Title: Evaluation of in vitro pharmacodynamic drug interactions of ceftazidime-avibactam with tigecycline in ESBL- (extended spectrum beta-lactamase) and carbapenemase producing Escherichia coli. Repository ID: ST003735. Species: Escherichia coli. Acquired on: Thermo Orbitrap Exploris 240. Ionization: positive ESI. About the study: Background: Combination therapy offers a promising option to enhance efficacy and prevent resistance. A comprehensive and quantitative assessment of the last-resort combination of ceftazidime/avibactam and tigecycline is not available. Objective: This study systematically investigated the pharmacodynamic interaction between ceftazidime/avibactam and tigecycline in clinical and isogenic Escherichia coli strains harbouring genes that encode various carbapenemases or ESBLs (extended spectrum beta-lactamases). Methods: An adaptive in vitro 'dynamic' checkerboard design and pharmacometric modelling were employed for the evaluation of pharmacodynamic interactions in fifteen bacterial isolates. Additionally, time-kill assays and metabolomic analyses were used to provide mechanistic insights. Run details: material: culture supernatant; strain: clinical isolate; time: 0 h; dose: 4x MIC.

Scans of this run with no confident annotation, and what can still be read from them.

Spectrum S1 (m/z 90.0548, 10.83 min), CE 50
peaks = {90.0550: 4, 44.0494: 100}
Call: Likely formula C3H7NO2 ([M+H]+, ion C3H8NO2+).
Peaks:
  m/z 90.0550 C3H8NO2+ precursor
  m/z 44.0494 C2H6N+ (loss of CH2O2)
Chance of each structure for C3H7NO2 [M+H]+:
  Sarcosine, CNCC(=O)O 37%
  other 63%

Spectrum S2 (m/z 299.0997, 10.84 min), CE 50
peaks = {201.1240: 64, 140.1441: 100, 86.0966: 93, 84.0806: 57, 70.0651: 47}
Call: Likely formula C9H19N2O7P ([M+H]+, ion C9H20N2O7P+). This scan alone may not settle the call.
Peaks:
  m/z 201.1240 C9H17N2O3+ (loss of H3PO4)
  m/z 140.1441 C9H18N+
  m/z 86.0966 C5H12N+
  m/z 84.0806 C5H10N+
  m/z 70.0651 C4H8N+
Chance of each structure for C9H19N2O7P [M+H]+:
  CC(C)CC(NC(=O)C(N)COP(=O)(O)O)C(=O)O (in silico) 8%
  CC(C)CC(N)C(=O)NC(COP(=O)(O)O)C(=O)O (in silico) 3%
  other 89%

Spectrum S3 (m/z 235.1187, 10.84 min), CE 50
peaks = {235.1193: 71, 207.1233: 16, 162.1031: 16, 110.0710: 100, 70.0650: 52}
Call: [M+H]+ of C11H14N4O2, probably Cyclo(his-pro), O=C1C(Cc2cnc[nH]2)N=C(O)C2CCCN12.
Peaks:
  m/z 235.1193 C11H15N4O2+ precursor
  m/z 207.1233 C10H15N4O+ (loss of CO)
  m/z 162.1031 C9H12N3+ (loss of C2H3NO2)
  m/z 110.0710 C5H8N3+ histidine immonium
  m/z 70.0650 C4H8N+ pyrrolinium (proline/pyrrolidine immonium)
Chance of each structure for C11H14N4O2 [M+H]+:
  Cyclo(his-pro), O=C1C(Cc2cnc[nH]2)N=C(O)C2CCCN12 85%
  other 15%
